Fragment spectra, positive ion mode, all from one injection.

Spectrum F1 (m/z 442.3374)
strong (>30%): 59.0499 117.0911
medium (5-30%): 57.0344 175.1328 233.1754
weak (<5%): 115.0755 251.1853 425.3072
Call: [M+NH4]+ of C21H44O8, probably PPG (7), CC(O)COC(C)COC(C)COC(C)COC(C)COC(C)COC(C)CO. Retention 370 s.
Annotated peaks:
233.1754: C12H25O4+
175.1328: C9H19O3+
117.0911: C6H13O2+
115.0755: C6H11O2+
59.0499: C3H7O+
57.0344: C3H5O+
Ranked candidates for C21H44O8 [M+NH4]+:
PPG (7), CC(O)COC(C)COC(C)COC(C)COC(C)COC(C)COC(C)CO: 0.86
CC(O)COCC(C)OCC(C)OCC(C)OCC(C)OCC(C)OCC(C)O: 0.03
other: 0.11

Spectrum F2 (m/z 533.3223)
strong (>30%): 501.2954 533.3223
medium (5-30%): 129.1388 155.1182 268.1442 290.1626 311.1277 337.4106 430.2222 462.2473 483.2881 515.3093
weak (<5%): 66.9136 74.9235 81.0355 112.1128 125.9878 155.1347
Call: Ion formula probably C32H46NaO5+. Another ion of the same compound would help confirm this. Retention 311 s.
Annotated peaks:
533.3223: precursor
501.2954: C31H42NaO4+ (CH4O lost)
311.1277: C19H19O4+

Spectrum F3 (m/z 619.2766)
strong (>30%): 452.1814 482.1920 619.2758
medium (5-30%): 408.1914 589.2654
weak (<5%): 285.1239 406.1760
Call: Ion C33H39N4O8+, likely [M+H]+ of C33H38N4O8; structure open. Retention 314 s.
Annotated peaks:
619.2758: precursor
589.2654: C32H37N4O7+ (CH2O lost)
482.1920: C25H28N3O7+ (C8H11NO lost)
452.1814: C24H26N3O6+ (C9H13NO2 lost)
408.1914: C23H26N3O4+
406.1760: C23H24N3O4+

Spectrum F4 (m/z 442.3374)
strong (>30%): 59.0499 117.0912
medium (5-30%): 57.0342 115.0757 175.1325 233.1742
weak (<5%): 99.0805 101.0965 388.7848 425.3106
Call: [M+NH4]+ of C21H44O8, probably PPG (7), CC(O)COC(C)COC(C)COC(C)COC(C)COC(C)COC(C)CO. Class: Organooxygen compounds. Retention 373 s.
Annotated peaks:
425.3106: C21H45O8+ (NH3 lost)
233.1742: C12H25O4+
175.1325: C9H19O3+
117.0912: C6H13O2+
115.0757: C6H11O2+
99.0805: C6H11O+
59.0499: C3H7O+
57.0342: C3H5O+
Ranked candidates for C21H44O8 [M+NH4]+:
PPG (7), CC(O)COC(C)COC(C)COC(C)COC(C)COC(C)COC(C)CO: 0.86
CC(O)COCC(C)OCC(C)OCC(C)OCC(C)OCC(C)OCC(C)O: 0.03
other: 0.11

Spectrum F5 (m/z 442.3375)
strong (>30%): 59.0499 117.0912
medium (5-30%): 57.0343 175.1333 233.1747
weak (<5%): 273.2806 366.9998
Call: [M+NH4]+ of C21H44O8, probably PPG (7), CC(O)COC(C)COC(C)COC(C)COC(C)COC(C)COC(C)CO. Retention 369 s.
Annotated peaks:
233.1747: C12H25O4+
175.1333: C9H19O3+
117.0912: C6H13O2+
59.0499: C3H7O+
57.0343: C3H5O+
Ranked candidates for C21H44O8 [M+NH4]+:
PPG (7), CC(O)COC(C)COC(C)COC(C)COC(C)COC(C)COC(C)CO: 0.86
CC(O)COCC(C)OCC(C)OCC(C)OCC(C)OCC(C)OCC(C)O: 0.03
other: 0.11

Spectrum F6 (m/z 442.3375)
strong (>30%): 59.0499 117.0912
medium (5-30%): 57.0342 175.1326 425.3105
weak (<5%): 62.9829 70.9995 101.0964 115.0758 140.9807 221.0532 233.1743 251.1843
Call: [M+NH4]+ of C21H44O8, probably PPG (7), CC(O)COC(C)COC(C)COC(C)COC(C)COC(C)COC(C)CO. Retention 372 s.
Annotated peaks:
425.3105: C21H45O8+ (NH3 lost)
233.1743: C12H25O4+
175.1326: C9H19O3+
117.0912: C6H13O2+
59.0499: C3H7O+
57.0342: C3H5O+
Ranked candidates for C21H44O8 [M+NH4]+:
PPG (7), CC(O)COC(C)COC(C)COC(C)COC(C)COC(C)COC(C)CO: 0.86
CC(O)COCC(C)OCC(C)OCC(C)OCC(C)OCC(C)OCC(C)O: 0.03
other: 0.11

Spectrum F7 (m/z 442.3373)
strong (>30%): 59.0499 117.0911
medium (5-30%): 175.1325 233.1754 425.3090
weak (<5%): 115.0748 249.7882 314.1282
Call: [M+NH4]+ of C21H44O8, probably PPG (7), CC(O)COC(C)COC(C)COC(C)COC(C)COC(C)COC(C)CO. Retention 374 s.
Annotated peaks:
233.1754: C12H25O4+
175.1325: C9H19O3+
117.0911: C6H13O2+
115.0748: C6H11O2+
59.0499: C3H7O+
Ranked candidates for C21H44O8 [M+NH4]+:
PPG (7), CC(O)COC(C)COC(C)COC(C)COC(C)COC(C)COC(C)CO: 0.86
CC(O)COCC(C)OCC(C)OCC(C)OCC(C)OCC(C)OCC(C)O: 0.03
other: 0.11

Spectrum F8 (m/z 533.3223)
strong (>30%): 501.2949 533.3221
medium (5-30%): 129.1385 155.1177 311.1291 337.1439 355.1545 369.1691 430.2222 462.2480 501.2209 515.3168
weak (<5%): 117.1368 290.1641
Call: Ion formula probably C32H46NaO5+. Another ion of the same compound would help confirm this. Retention 313 s.

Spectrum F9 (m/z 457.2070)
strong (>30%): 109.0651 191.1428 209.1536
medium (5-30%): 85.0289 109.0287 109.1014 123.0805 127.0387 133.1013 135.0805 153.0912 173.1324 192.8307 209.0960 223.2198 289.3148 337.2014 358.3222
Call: Ion C22H33O10+, likely [M+H]+ of C22H32O10; structure open. Retention 309 s.
Annotated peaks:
337.2014: C19H29O5+ (C3H4O5 lost)
209.1536: C13H21O2+
209.0960: C15H13O+
191.1428: C13H19O+
173.1324: C13H17+
153.0912: C9H13O2+
135.0805: C9H11O+
133.1013: C10H13+
127.0387: C6H7O3+
123.0805: C8H11O+
109.1014: C8H13+
109.0651: C7H9O+
109.0287: C6H5O2+
85.0289: C4H5O2+
Ranked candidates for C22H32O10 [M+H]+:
CC1=CC(=O)CC(C)(C)C1C=CC(C)OC1OC(COC(=O)CC(=O)O)C(O)C(O)C1O (in silico): 0.08
CC(=O)C=CC1=C(C)CC(OC2OC(COC(=O)CC(=O)O)C(O)C(O)C2O)CC1(C)C (in silico): 0.04
other: 0.88

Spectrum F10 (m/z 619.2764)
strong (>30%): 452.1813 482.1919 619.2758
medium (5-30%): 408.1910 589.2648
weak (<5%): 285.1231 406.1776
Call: Ion C33H39N4O8+, likely [M+H]+ of C33H38N4O8; structure open. Retention 314 s.
Annotated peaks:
619.2758: precursor
589.2648: C32H37N4O7+ (CH2O lost)
482.1919: C25H28N3O7+ (C8H11NO lost)
452.1813: C24H26N3O6+ (C9H13NO2 lost)
408.1910: C23H26N3O4+

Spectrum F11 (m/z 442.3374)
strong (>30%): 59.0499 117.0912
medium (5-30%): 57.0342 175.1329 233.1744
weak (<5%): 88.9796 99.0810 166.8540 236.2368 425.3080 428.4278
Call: [M+NH4]+ of C21H44O8, probably PPG (7), CC(O)COC(C)COC(C)COC(C)COC(C)COC(C)COC(C)CO. Retention 372 s.
Annotated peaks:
233.1744: C12H25O4+
175.1329: C9H19O3+
117.0912: C6H13O2+
59.0499: C3H7O+
57.0342: C3H5O+
Ranked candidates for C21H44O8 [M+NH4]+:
PPG (7), CC(O)COC(C)COC(C)COC(C)COC(C)COC(C)COC(C)CO: 0.86
CC(O)COCC(C)OCC(C)OCC(C)OCC(C)OCC(C)OCC(C)O: 0.03
other: 0.11

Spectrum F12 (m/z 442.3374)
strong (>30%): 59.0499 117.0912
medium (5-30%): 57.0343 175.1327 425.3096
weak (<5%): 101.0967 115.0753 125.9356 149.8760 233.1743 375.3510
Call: [M+NH4]+ of C21H44O8, probably PPG (7), CC(O)COC(C)COC(C)COC(C)COC(C)COC(C)COC(C)CO. Class: Organooxygen compounds. Retention 371 s.
Annotated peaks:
425.3096: C21H45O8+ (NH3 lost)
233.1743: C12H25O4+
175.1327: C9H19O3+
117.0912: C6H13O2+
59.0499: C3H7O+
57.0343: C3H5O+
Ranked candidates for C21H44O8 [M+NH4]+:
PPG (7), CC(O)COC(C)COC(C)COC(C)COC(C)COC(C)COC(C)CO: 0.86
CC(O)COCC(C)OCC(C)OCC(C)OCC(C)OCC(C)OCC(C)O: 0.03
other: 0.11

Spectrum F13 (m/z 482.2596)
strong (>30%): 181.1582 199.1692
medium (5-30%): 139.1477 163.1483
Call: Ion C21H40NO11+, likely [M+NH4]+ of C21H36O11; structure open. A better scan would help confirm this. Retention 356 s.
Annotated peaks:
199.1692: C12H23O2+
181.1582: C12H21O+
163.1483: C12H19+
139.1477: C10H19+

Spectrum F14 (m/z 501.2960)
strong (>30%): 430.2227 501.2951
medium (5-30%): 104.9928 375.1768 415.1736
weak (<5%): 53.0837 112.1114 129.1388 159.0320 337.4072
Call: By mass alone: 129.1388 C7H17N2+, 112.1114 C7H14N+. No formula scored well. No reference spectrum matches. Retention 310 s.

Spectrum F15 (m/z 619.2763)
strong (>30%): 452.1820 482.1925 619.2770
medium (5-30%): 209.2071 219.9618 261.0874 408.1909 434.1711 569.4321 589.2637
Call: Ion C33H39N4O8+, likely [M+H]+ of C33H38N4O8; structure open. Retention 318 s.
Annotated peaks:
619.2770: precursor
589.2637: C32H37N4O7+ (CH2O lost)
482.1925: C25H28N3O7+ (C8H11NO lost)
452.1820: C24H26N3O6+ (C9H13NO2 lost)
434.1711: C24H24N3O5+ (C9H15NO3 lost)
408.1909: C23H26N3O4+
261.0874: C13H13N2O4+

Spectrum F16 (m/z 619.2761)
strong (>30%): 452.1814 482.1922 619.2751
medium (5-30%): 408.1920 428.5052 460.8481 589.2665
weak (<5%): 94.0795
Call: Ion C33H39N4O8+, likely [M+H]+ of C33H38N4O8; structure open. Retention 310 s.
Annotated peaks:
619.2751: precursor
589.2665: C32H37N4O7+ (CH2O lost)
482.1922: C25H28N3O7+ (C8H11NO lost)
452.1814: C24H26N3O6+ (C9H13NO2 lost)
408.1920: C23H26N3O4+

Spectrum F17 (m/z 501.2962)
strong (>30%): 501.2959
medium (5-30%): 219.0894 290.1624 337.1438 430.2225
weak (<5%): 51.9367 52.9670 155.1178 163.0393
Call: Ion formula probably C24H47NaO7P+. Another ion of the same compound would help confirm this. Retention 341 s.

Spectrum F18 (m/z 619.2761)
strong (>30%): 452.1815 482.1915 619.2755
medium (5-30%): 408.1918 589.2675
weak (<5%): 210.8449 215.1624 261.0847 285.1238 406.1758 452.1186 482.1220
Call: Ion C33H39N4O8+, likely [M+H]+ of C33H38N4O8; structure open. Retention 315 s.
Annotated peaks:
619.2755: precursor
589.2675: C32H37N4O7+ (CH2O lost)
482.1915: C25H28N3O7+ (C8H11NO lost)
452.1815: C24H26N3O6+ (C9H13NO2 lost)
408.1918: C23H26N3O4+
406.1758: C23H24N3O4+

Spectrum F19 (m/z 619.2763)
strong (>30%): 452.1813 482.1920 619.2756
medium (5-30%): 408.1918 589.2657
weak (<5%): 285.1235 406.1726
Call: Ion C33H39N4O8+, likely [M+H]+ of C33H38N4O8; structure open. Retention 309 s.
Annotated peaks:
619.2756: precursor
589.2657: C32H37N4O7+ (CH2O lost)
482.1920: C25H28N3O7+ (C8H11NO lost)
452.1813: C24H26N3O6+ (C9H13NO2 lost)
408.1918: C23H26N3O4+

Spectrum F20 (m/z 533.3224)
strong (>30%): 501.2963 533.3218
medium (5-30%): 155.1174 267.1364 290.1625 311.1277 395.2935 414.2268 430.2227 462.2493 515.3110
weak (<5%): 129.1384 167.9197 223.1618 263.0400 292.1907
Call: Ion formula probably C32H46NaO5+. Another ion of the same compound would help confirm this. Retention 314 s.
Annotated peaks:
533.3218: precursor
515.3110: C32H44NaO4+ (H2O lost)
501.2963: C31H42NaO4+ (CH4O lost)
311.1277: C19H19O4+
267.1364: C16H20NaO2+

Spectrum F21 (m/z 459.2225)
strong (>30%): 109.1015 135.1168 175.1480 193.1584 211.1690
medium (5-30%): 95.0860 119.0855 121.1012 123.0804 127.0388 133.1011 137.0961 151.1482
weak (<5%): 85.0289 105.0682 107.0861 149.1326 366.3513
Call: [M+H]+ of C22H34O10; a weak lead is CC1=CC(=O)CC(C)(C)C1CCC(C)OC1OC(COC(=O)CC(=O)O)C(O)C(O)C1O or something close to it. Class: Fatty Acyls. Retention 313 s.
Annotated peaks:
211.1690: C13H23O2+
193.1584: C13H21O+
175.1480: C13H19+
151.1482: C11H19+
137.0961: C9H13O+
135.1168: C10H15+
133.1011: C10H13+
127.0388: C6H7O3+
123.0804: C8H11O+
121.1012: C9H13+
119.0855: C9H11+
109.1015: C8H13+
95.0860: C7H11+
Ranked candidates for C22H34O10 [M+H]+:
CC1=CC(=O)CC(C)(C)C1CCC(C)OC1OC(COC(=O)CC(=O)O)C(O)C(O)C1O: 0.70
other: 0.30

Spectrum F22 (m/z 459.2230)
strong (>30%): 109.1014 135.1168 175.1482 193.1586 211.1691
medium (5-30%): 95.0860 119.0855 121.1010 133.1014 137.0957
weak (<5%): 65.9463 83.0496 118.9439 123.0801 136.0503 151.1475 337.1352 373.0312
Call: [M+H]+ of C22H34O10; a weak lead is CC1=CC(=O)CC(C)(C)C1CCC(C)OC1OC(COC(=O)CC(=O)O)C(O)C(O)C1O or something close to it. Class: Fatty Acyls. Retention 311 s.
Annotated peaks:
211.1691: C13H23O2+
193.1586: C13H21O+
175.1482: C13H19+
151.1475: C11H19+
137.0957: C9H13O+
135.1168: C10H15+
133.1014: C10H13+
123.0801: C8H11O+
121.1010: C9H13+
119.0855: C9H11+
109.1014: C8H13+
95.0860: C7H11+
83.0496: C5H7O+
Ranked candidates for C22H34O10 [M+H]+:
CC1=CC(=O)CC(C)(C)C1CCC(C)OC1OC(COC(=O)CC(=O)O)C(O)C(O)C1O: 0.69
other: 0.31

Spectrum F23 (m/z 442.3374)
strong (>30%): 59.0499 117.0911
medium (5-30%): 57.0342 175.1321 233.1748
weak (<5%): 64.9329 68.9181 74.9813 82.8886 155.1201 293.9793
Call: [M+NH4]+ of C21H44O8, probably PPG (7), CC(O)COC(C)COC(C)COC(C)COC(C)COC(C)COC(C)CO. Retention 373 s.
Annotated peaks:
233.1748: C12H25O4+
175.1321: C9H19O3+
117.0911: C6H13O2+
59.0499: C3H7O+
57.0342: C3H5O+
Ranked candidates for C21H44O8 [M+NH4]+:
PPG (7), CC(O)COC(C)COC(C)COC(C)COC(C)COC(C)COC(C)CO: 0.85
CC(O)COCC(C)OCC(C)OCC(C)OCC(C)OCC(C)OCC(C)O: 0.03
other: 0.12

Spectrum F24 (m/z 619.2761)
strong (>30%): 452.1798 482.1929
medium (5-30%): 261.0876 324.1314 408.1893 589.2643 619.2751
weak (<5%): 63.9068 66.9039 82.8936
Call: Ion C33H39N4O8+, likely [M+H]+ of C33H38N4O8; structure open. Retention 318 s.
Annotated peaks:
619.2751: precursor
589.2643: C32H37N4O7+ (CH2O lost)
482.1929: C25H28N3O7+ (C8H11NO lost)
452.1798: C24H26N3O6+ (C9H13NO2 lost)
261.0876: C13H13N2O4+

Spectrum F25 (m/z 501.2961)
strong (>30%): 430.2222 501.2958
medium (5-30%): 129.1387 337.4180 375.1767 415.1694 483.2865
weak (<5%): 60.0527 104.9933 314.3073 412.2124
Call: Neutral losses: H2O to 483.2865. By mass alone: 129.1387 C7H17N2+. No formula scored well. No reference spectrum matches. Retention 309 s.

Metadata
Species: Psilotum nudum
Instrument: Orbitrap Fusion
Study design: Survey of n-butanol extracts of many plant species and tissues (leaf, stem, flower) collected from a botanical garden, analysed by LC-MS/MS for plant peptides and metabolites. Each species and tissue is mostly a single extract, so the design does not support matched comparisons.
Material: stem
Setting: botanical garden, adult live plants
Dataset: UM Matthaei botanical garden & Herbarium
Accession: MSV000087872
